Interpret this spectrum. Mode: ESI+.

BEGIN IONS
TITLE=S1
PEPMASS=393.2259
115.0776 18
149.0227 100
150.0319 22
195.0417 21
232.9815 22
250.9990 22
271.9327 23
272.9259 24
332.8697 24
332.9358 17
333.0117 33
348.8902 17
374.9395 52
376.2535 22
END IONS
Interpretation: Ion formula probably C22H33O6+. Some main peaks are unassigned, so the spectrum may be mixed. tR 6 s.

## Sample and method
Species: Homo sapiens
Sample metadata: method: positive mode QTOF; material: fasted plasma; clinical group: healthy control
Study: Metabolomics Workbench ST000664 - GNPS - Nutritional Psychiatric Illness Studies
